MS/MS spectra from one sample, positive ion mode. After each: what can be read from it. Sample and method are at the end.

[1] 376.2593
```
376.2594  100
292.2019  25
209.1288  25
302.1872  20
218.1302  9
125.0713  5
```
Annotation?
Fragment formulas: 302.1872 C17H24N3O2+, 292.2019 C16H26N3O2+, 209.1288 C11H17N2O2+, 125.0713 C6H9N2O+. [M+H]+ of C21H33N3O3; a weak lead is CC(C)(C)C(=O)Nc1cc(NC(=O)C(C)(C)C)cc(NC(=O)C(C)(C)C)c1 or something close to it. Class: Benzene and substituted derivatives. (p = 0.52). Elutes at 9.8 min.
Chance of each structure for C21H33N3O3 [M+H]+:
- CC(C)(C)C(=O)Nc1cc(NC(=O)C(C)(C)C)cc(NC(=O)C(C)(C)C)c1: 0.42
- not listed: 0.58

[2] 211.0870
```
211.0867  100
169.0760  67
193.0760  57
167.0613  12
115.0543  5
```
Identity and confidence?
Mass differences fit H2O to 193.0760, C2H2O to 169.0760. Likely 1-acetyl beta carboline, CC(=O)c1nccc2c1[nH]c1ccccc12 (C13H10N2O, [M+H]+). (p = 0.74). Elutes at 8.5 min.
Chance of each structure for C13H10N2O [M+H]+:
- 1-acetyl beta carboline, CC(=O)c1nccc2c1[nH]c1ccccc12: 0.74
- 1-(3H-benzo[e]benzimidazol-2-yl)ethanone, CC(=O)c1nc2c(ccc3ccccc32)[nH]1: 0.05
- not listed: 0.21

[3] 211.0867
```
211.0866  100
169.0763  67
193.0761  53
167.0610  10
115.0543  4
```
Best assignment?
Mass differences fit H2O to 193.0761, C2H2O to 169.0763. Assigned ions: 193.0761 C13H9N2+, 169.0763 C11H9N2+, 167.0610 C11H7N2+. Likely 1-acetyl beta carboline, CC(=O)c1nccc2c1[nH]c1ccccc12 (C13H10N2O, [M+H]+). (p = 0.74). Elutes at 8.8 min.
Chance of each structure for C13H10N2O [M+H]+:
- 1-acetyl beta carboline, CC(=O)c1nccc2c1[nH]c1ccccc12: 0.74
- 1-(3H-benzo[e]benzimidazol-2-yl)ethanone, CC(=O)c1nc2c(ccc3ccccc32)[nH]1: 0.05
- not listed: 0.21

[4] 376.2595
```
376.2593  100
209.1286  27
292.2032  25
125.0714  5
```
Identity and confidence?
Tentatively CC(C)(C)C(=O)Nc1cc(NC(=O)C(C)(C)C)cc(NC(=O)C(C)(C)C)c1 (C21H33N3O3, [M+H]+). (p = 0.66). Elutes at 9.5 min.
Chance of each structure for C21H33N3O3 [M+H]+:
- CC(C)(C)C(=O)Nc1cc(NC(=O)C(C)(C)C)cc(NC(=O)C(C)(C)C)c1: 0.66
- not listed: 0.34

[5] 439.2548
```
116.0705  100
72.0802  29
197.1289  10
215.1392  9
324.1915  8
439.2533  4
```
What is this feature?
Main product ions: 197.1289 C10H17N2O2+, 116.0705 C5H10NO2+, 72.0802 C4H10N+. Ion C21H35N4O6+, likely [M+H]+ of C21H34N4O6; structure open. (p = 0.82). Elutes at 6.1 min.

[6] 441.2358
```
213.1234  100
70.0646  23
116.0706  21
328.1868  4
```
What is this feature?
Ion C20H33N4O7+, likely [M+H]+ of C20H32N4O7; structure open. Class: Polypeptides. (p = 0.89). Elutes at 5.6 min.
Chance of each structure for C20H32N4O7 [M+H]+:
- CCC(C)C(NC(=O)C(N)CC(=O)O)C(=O)N1CCCC1C(=O)N1CCCC1C(=O)O (in silico): 0.04
- CC(C)CC(N)C(=O)NC(CC(=O)O)C(=O)N1CCCC1C(=O)N1CCCC1C(=O)O (in silico): 0.03
- CC(C)CC(NC(=O)C(N)CC(=O)O)C(=O)N1CCCC1C(=O)N1CCCC1C(=O)O (in silico): 0.03
- not listed: 0.90

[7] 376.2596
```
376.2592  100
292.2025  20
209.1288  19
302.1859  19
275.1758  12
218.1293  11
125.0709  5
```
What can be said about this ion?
Tentatively CC(C)(C)C(=O)Nc1cc(NC(=O)C(C)(C)C)cc(NC(=O)C(C)(C)C)c1 (C21H33N3O3, [M+H]+). Class: Benzene and substituted derivatives. (p = 0.68). Elutes at 9.7 min.
Chance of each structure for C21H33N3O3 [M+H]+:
- CC(C)(C)C(=O)Nc1cc(NC(=O)C(C)(C)C)cc(NC(=O)C(C)(C)C)c1: 0.68
- not listed: 0.32

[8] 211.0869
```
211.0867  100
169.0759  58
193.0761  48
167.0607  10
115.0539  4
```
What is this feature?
Mass differences fit H2O to 193.0761, C2H2O to 169.0759. Likely 1-acetyl beta carboline, CC(=O)c1nccc2c1[nH]c1ccccc12 (C13H10N2O, [M+H]+). (p = 0.74). Elutes at 8.5 min.
Chance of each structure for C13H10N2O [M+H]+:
- 1-acetyl beta carboline, CC(=O)c1nccc2c1[nH]c1ccccc12: 0.74
- 1-(3H-benzo[e]benzimidazol-2-yl)ethanone, CC(=O)c1nc2c(ccc3ccccc32)[nH]1: 0.05
- not listed: 0.21

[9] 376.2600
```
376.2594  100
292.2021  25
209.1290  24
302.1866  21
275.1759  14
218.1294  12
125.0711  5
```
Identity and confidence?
Main product ions: 302.1866 C17H24N3O2+, 292.2021 C16H26N3O2+, 275.1759 C16H23N2O2+, 218.1294 C12H16N3O+, 209.1290 C11H17N2O2+, 125.0711 C6H9N2O+. Tentatively CC(C)(C)C(=O)Nc1cc(NC(=O)C(C)(C)C)cc(NC(=O)C(C)(C)C)c1 (C21H33N3O3, [M+H]+). Class: Benzene and substituted derivatives. (p = 0.68). Elutes at 10.0 min.
Chance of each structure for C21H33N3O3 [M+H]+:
- CC(C)(C)C(=O)Nc1cc(NC(=O)C(C)(C)C)cc(NC(=O)C(C)(C)C)c1: 0.68
- not listed: 0.32

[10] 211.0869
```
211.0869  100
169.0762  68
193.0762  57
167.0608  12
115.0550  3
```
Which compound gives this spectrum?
Mass differences fit H2O to 193.0762, C2H2O to 169.0762. Likely 1-acetyl beta carboline, CC(=O)c1nccc2c1[nH]c1ccccc12 (C13H10N2O, [M+H]+). (p = 0.74). Elutes at 8.8 min.
Chance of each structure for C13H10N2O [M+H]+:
- 1-acetyl beta carboline, CC(=O)c1nccc2c1[nH]c1ccccc12: 0.74
- 1-(3H-benzo[e]benzimidazol-2-yl)ethanone, CC(=O)c1nc2c(ccc3ccccc32)[nH]1: 0.05
- not listed: 0.21

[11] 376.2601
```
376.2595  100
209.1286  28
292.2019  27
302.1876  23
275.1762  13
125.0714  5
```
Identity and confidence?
Fragment formulas: 292.2019 C16H26N3O2+, 209.1286 C11H17N2O2+. [M+H]+ of C21H33N3O3; a weak lead is CC(C)(C)C(=O)Nc1cc(NC(=O)C(C)(C)C)cc(NC(=O)C(C)(C)C)c1 or something close to it. Class: Benzene and substituted derivatives. (p = 0.52). Elutes at 9.8 min.
Chance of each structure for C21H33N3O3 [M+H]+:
- CC(C)(C)C(=O)Nc1cc(NC(=O)C(C)(C)C)cc(NC(=O)C(C)(C)C)c1: 0.42
- not listed: 0.58

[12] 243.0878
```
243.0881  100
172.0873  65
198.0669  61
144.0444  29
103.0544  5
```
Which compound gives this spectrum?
Mass differences fit CH3NO to 198.0669. Fragments: 198.0669 C11H8N3O+, 172.0873 C10H10N3+, 144.0444 C9H6NO+. Tentatively lumichrome, Cc1cc2nc3[nH]c(=O)[nH]c(=O)c3nc2cc1C (C12H10N4O2, [M+H]+). Class: Pteridines and derivatives. (p = 0.58). Elutes at 6.4 min.
Chance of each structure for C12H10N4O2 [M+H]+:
- lumichrome, Cc1cc2nc3[nH]c(=O)[nH]c(=O)c3nc2cc1C: 0.58
- 6,7-dimethyl-1H-benzo[g]pteridine-2,4-dione, Cc1ccc2nc3[nH]c(=O)[nH]c(=O)c3nc2c1C: 0.11
- 6,8-dimethyl-1H-benzo[g]pteridine-2,4-dione, Cc1cc(C)c2nc3c(=O)[nH]c(=O)[nH]c3nc2c1: 0.07
- not listed: 0.24

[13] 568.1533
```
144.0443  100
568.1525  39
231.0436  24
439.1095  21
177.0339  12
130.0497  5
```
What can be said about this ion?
Mass differences fit C5H7NO3 to 439.1095. Small ions: 130.0497 C5H8NO3+. Ranked ion formulas (unconfirmed): C21H30NO17+ (100% of fragment height). Elutes at 7.0 min.

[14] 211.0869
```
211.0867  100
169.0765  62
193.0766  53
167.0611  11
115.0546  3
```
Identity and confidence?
Mass differences fit H2O to 193.0766, C2H2O to 169.0765. Fragments: 193.0766 C13H9N2+, 169.0765 C11H9N2+, 167.0611 C11H7N2+, 115.0546 C9H7+. Likely 1-acetyl beta carboline, CC(=O)c1nccc2c1[nH]c1ccccc12 (C13H10N2O, [M+H]+). (p = 0.74). Elutes at 8.8 min.
Chance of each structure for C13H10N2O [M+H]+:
- 1-acetyl beta carboline, CC(=O)c1nccc2c1[nH]c1ccccc12: 0.74
- 1-(3H-benzo[e]benzimidazol-2-yl)ethanone, CC(=O)c1nc2c(ccc3ccccc32)[nH]1: 0.05
- not listed: 0.21

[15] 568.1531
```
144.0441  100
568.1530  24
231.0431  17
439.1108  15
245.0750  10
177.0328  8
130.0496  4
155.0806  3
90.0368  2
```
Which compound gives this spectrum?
Mass differences fit C5H7NO3 to 439.1108. Elutes at 7.0 min.

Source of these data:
Source: Vibrio
Mass spectrometer: impact II
Preparation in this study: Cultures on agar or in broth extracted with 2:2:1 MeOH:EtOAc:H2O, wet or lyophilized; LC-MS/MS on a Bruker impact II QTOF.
Extract: Lyophilized
Medium: agar
Strain: Cn-5-10
Project: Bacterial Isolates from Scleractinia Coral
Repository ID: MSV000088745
